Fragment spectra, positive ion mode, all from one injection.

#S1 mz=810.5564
57.0707(198) C4H9+
71.0863(369) C5H11+
85.1017(201) C6H13+
87.0446(309) C4H7O2+
89.0602(999) C4H9O2+
91.0547(115) C7H7+
93.0702(49) C7H9+
105.0704(46) C8H9+
119.0858(52) C9H11+
121.0650(144) C8H9O+
131.0703(121) C6H11O3+
133.0859(611) C6H13O3+
135.0804(54) C9H11O+
147.0805(86) C10H11O+
149.0960(46) C10H13O+
165.0910(54) C10H13O2+
175.0965(72) C8H15O4+
177.1121(227) C8H17O4+
247.2054(145) C17H27O+
291.2313(219) C19H31O2+
335.2568(45)
810.5548(49) precursor
Interpretation: Tentatively CCCCCCCCCc1ccc(OCCOCCOCCOCCOCCOCCOCCOCCOCCOCCOCCOCCOCCO)cc1 or a related isomer (C41H76O14, [M+NH4]+). Confidence 0.52. CE 27.5.
Structure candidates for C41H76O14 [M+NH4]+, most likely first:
  0.23 CCCCCCCCCc1ccc(OCCOCCOCCOCCOCCOCCOCCOCCOCCOCCOCCOCCOCCO)cc1
  0.05 CCCCCCC(C)(C)c1ccc(OCCOCCOCCOCCOCCOCCOCCOCCOCCOCCOCCOCCOCCO)cc1
  0.05 CCC(C)CCC(CC)c1ccc(OCCOCCOCCOCCOCCOCCOCCOCCOCCOCCOCCOCCOCCO)cc1
  0.03 CCCCCC(C)(CC)c1ccc(OCCOCCOCCOCCOCCOCCOCCOCCOCCOCCOCCOCCOCCO)cc1
  0.64 not listed

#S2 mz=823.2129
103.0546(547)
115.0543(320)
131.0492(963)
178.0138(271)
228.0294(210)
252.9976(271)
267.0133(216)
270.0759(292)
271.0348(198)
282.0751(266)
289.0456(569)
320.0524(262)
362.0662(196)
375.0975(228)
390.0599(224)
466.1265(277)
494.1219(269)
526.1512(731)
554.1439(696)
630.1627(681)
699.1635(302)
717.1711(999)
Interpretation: By mass alone: 115.0543 C9H7+, 103.0546 C8H7+. CE 27.5.

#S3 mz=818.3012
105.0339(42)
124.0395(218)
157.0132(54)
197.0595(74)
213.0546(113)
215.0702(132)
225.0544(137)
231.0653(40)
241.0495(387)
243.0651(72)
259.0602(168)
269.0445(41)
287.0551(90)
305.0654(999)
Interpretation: By mass alone: 157.0132 C6H5O5+, 124.0395 C6H6NO2+. CE 27.5.

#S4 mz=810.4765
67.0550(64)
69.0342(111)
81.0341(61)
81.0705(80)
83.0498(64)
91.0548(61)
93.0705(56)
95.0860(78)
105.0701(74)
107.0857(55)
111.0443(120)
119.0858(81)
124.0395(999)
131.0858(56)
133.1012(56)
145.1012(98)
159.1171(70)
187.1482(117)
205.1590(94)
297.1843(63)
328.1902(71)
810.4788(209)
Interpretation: By mass alone: 159.1171 C12H15+, 145.1012 C11H13+, 133.1012 C10H13+, 131.0858 C10H11+, 124.0395 C6H6NO2+, 119.0858 C9H11+, 111.0443 C6H7O2+, 107.0857 C8H11+, 105.0701 C8H9+, 95.0860 C7H11+, 93.0705 C7H9+, 91.0548 C7H7+, 83.0498 C5H7O+, 81.0705 C6H9+, 81.0341 C5H5O+. CE 27.5.

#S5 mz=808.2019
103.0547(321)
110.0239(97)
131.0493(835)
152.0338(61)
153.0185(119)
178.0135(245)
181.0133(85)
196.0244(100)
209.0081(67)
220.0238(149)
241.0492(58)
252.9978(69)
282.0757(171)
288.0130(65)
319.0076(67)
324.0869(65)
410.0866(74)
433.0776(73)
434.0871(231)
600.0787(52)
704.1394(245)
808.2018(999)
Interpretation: By mass alone: 110.0239 C5H4NO2+, 103.0547 C8H7+. CE 27.5.

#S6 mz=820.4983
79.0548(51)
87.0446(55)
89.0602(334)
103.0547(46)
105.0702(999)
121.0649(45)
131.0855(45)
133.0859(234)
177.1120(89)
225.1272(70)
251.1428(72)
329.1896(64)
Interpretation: By mass alone: 133.0859 C6H13O3+, 105.0702 C8H9+, 89.0602 C4H9O2+, 87.0446 C4H7O2+, 79.0548 C6H7+. Possible markers: 133.0859 (polyethylene glycol unit), 89.0602 (polyethylene glycol unit). CE 27.5.

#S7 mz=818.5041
59.0500(558) C3H7O+
79.0550(86) C6H7+
87.0446(46) C4H7O2+
89.0602(73)
91.0546(110) C7H7+
95.0495(53) C6H7O+
103.0546(80) C8H7+
103.0757(509) C5H11O2+
105.0703(999) C8H9+
119.0858(56) C9H11+
121.0649(149) C8H9O+
129.0695(42) C10H9+
131.0855(76) C10H11+
133.0859(53)
147.0804(324) C10H11O+
147.1013(204) C7H15O3+
149.0962(70) C10H13O+
225.1272(203) C16H17O+
373.2159(48) C26H29O2+
818.4927(47)
Interpretation: Tentative composition C45H72NO12+. Confidence 0.69. CE 27.5.

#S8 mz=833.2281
91.0547(111) C7H7+
107.0494(186) C7H7O+
119.0493(74) C8H7O+
135.0440(62) C8H7O2+
163.0388(125) C9H7O3+
169.0130(322) C7H5O5+
177.0545(77) C10H9O3+
179.0701(96) C10H11O3+
191.0701(185) C11H11O3+
205.0494(290) C11H9O4+
207.0649(115) C11H11O4+
285.0390(206) C15H9O6+
287.0545(999) C15H11O6+
385.1275(191) C21H21O7+
Interpretation: Tentative composition C42H41O18+. Confidence 0.60. CE 27.5.

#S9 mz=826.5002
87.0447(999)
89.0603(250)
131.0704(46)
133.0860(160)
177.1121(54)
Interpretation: By mass alone: 133.0860 C6H13O3+, 89.0603 C4H9O2+, 87.0447 C4H7O2+. Possible markers: 133.0860 (polyethylene glycol unit), 89.0603 (polyethylene glycol unit). CE 27.5.

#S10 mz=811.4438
61.0293(51) C2H5O2+
67.0550(51) C5H7+
69.0342(33) C4H5O+
73.0291(34) C3H5O2+
79.0548(52) C6H7+
81.0342(41) C5H5O+
81.0706(56) C6H9+
85.0291(65) C4H5O2+
91.0399(26) C3H7O3+
91.0547(53) C7H7+
93.0703(45) C7H9+
97.0288(43) C5H5O2+
105.0700(46) C8H9+
107.0861(29) C8H11+
119.0863(29) C9H11+
121.1017(27) C9H13+
124.0395(40)
243.0849(41) C9H16NaO6+
333.2045(27) C18H30NaO4+
501.2306(122) C22H38NaO11+
551.2838(70) C27H44NaO10+
811.4446(999) precursor
Interpretation: Tentative composition C40H68NaO15+. Confidence 0.56. CE 27.5.

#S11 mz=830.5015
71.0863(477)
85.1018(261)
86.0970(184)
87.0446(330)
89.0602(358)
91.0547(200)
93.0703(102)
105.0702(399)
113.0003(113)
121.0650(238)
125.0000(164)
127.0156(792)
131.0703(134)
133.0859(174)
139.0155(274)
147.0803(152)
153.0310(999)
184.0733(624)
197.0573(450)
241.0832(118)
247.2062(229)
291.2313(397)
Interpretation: By mass alone: 133.0859 C6H13O3+, 131.0703 C6H11O3+, 121.0650 C8H9O+, 105.0702 C8H9+, 93.0703 C7H9+, 91.0547 C7H7+, 89.0602 C4H9O2+, 87.0446 C4H7O2+, 86.0970 C5H12N+, 85.1018 C6H13+. Possible markers: 133.0859 (polyethylene glycol unit), 91.0547 (benzyl or tropylium), 89.0602 (polyethylene glycol unit). CE 27.5.

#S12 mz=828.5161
87.0446(222) C4H7O2+
89.0603(999) C4H9O2+ from *CCOCCO
131.0705(56) C6H11O3+
133.0860(608) C6H13O3+ from *CCOCCOCCO
175.0964(41) C8H15O4+
177.1121(207) C8H17O4+ from *CCOCCOCCOCCO
221.1384(41) C10H21O5+ from *CCOCCOCCOCCOCCO
Interpretation: Likely OCCOCCOCCOCCOCCOCCOCCOCCOCCOCCOCCOCCOCCOCCOCCOCCOCCOCCO (C36H74O19, [M+NH4]+). Confidence 0.70. CE 27.5.
Structure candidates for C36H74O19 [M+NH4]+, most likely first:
  0.70 OCCOCCOCCOCCOCCOCCOCCOCCOCCOCCOCCOCCOCCOCCOCCOCCOCCOCCO
  0.30 not listed

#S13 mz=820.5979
57.0707(293) C4H9+
71.0863(242) C5H11+
73.0655(102) C4H9O+
85.1018(153) C6H13+
87.0447(131) C4H7O2+
89.0603(999) C4H9O2+
105.0703(54) C8H9+
117.0913(118) C6H13O2+
133.0860(512) C6H13O3+
177.1122(203) C8H17O4+
184.0734(53)
213.2209(40) C14H29O+
221.1388(40) C10H21O5+
257.2482(70) C16H33O2+
Interpretation: Likely formula C40H82O15 ([M+NH4]+, ion C40H86NO15+). Confidence 0.87. CE 27.5.
Structure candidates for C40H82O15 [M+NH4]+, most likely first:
  0.42 CCCCCCCCCCCCOCCOCCOCCOCCOCCOCCOCCOCCOCCOCCOCCOCCOCCOCCO
  0.58 not listed

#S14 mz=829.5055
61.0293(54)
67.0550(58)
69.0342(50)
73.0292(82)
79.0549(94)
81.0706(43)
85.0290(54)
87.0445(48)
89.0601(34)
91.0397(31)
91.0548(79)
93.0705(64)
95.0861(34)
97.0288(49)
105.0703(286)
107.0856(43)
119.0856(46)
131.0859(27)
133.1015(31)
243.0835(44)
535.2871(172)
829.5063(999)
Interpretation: By mass alone: 133.1015 C10H13+, 131.0859 C10H11+, 119.0856 C9H11+, 107.0856 C8H11+, 105.0703 C8H9+, 97.0288 C5H5O2+, 95.0861 C7H11+, 93.0705 C7H9+, 91.0548 C7H7+, 91.0397 C3H7O3+, 89.0601 C4H9O2+, 87.0445 C4H7O2+, 85.0290 C4H5O2+, 69.0342 C4H5O+. Possible markers: 91.0548 (benzyl or tropylium). CE 27.5.

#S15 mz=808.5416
57.0707(41) C4H9+ from *CCCC
71.0863(89) C5H11+ from *CCCCC
85.1018(51) C6H13+ from *CCCCCC
87.0446(999) C4H7O2+ from *CCOC(C)=O
89.0602(49) C4H9O2+ from *CCOC(C)=O
105.0702(54) C8H9+
121.0649(42) C8H9O+
131.0703(42) C6H11O3+ from *CCOCCOC(C)=O
219.1226(40) C10H19O5+ from *CCOCCOCCOCCOC(C)=O
291.2314(66) C19H31O2+ from *CCOCCOc1ccc(CCCCCCCCC)cc1
808.5405(57) precursor
Interpretation: Likely CCCCCCCCCc1ccc(OCCOCCOCCOCCOCCOCCOCCOCCOCCOCCOCCOCCOC(C)=O)cc1 (C41H74O14, [M+NH4]+). Class: Phenol ethers. Confidence 0.74. CE 27.5.
Structure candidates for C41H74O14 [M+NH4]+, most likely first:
  0.74 CCCCCCCCCc1ccc(OCCOCCOCCOCCOCCOCCOCCOCCOCCOCCOCCOCCOC(C)=O)cc1
  0.26 not listed

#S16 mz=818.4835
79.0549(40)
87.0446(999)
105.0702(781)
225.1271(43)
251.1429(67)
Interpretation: By mass alone: 105.0702 C8H9+, 87.0446 C4H7O2+. CE 27.5.

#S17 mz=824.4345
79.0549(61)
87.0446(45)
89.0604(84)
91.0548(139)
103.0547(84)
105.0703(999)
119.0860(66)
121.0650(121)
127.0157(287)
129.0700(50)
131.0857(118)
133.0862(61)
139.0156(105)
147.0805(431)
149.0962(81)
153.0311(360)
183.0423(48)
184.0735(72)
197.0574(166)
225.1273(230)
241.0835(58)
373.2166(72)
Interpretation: By mass alone: 149.0962 C10H13O+, 133.0862 C6H13O3+, 131.0857 C10H11+, 121.0650 C8H9O+, 119.0860 C9H11+, 105.0703 C8H9+, 103.0547 C8H7+, 91.0548 C7H7+, 89.0604 C4H9O2+, 79.0549 C6H7+. CE 27.5.

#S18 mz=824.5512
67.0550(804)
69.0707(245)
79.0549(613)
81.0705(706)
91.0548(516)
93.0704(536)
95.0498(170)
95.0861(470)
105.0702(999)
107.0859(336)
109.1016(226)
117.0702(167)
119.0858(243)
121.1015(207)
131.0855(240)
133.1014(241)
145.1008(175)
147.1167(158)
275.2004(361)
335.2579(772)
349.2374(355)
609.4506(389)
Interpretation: By mass alone: 147.1167 C11H15+, 133.1014 C10H13+, 131.0855 C10H11+, 121.1015 C9H13+, 119.0858 C9H11+, 117.0702 C9H9+, 109.1016 C8H13+, 107.0859 C8H11+, 105.0702 C8H9+, 95.0861 C7H11+, 95.0498 C6H7O+, 93.0704 C7H9+, 91.0548 C7H7+, 81.0705 C6H9+, 79.0549 C6H7+. Possible markers: 91.0548 (benzyl or tropylium). CE 27.5.

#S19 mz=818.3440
121.1013(69) C9H13+
163.0389(230) C9H7O3+
177.0546(446) C10H9O3+
191.0702(153) C11H11O3+
285.1479(44) C18H21O3+
345.1695(147) C20H25O5+
373.2006(412) C22H29O5+
391.2112(999) C22H31O6+
392.2142(54)
Interpretation: Likely formula C37H52O19 ([M+NH4]+, ion C37H56NO19+). Confidence 0.79. CE 27.5.

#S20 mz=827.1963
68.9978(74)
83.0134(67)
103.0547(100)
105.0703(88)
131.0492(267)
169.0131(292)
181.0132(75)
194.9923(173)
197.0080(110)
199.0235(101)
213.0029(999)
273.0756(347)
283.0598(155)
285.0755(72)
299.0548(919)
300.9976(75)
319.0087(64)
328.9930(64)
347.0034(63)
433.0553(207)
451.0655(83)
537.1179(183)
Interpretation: By mass alone: 105.0703 C8H9+, 103.0547 C8H7+, 83.0134 C4H3O2+. CE 27.5.

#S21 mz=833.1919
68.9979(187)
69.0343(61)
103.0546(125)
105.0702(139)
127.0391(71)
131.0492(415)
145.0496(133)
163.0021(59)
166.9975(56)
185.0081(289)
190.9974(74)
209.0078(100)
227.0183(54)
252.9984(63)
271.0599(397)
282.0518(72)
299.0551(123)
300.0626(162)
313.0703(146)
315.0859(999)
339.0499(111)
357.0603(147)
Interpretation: By mass alone: 145.0496 C6H9O4+, 127.0391 C6H7O3+, 105.0702 C8H9+, 103.0546 C8H7+. CE 27.5.

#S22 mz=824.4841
87.0446(999) C4H7O2+
Interpretation: Tentative composition C36H74NO19+. Confidence 0.61. CE 27.5.
Structure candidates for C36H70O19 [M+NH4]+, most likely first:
  0.15 CC(=O)OCCOCCOCCOCCOCCOCCOCCOCCOCCOCCOCCOCCOCCOCCOCCOCCOC(C)=O
  0.85 not listed

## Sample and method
Source given for the study: Scutellaria barbata
MS platform: Q Exactive
Data set: Reference metabolome of Scutellaria barbata, several tissues, redundant spectra removed
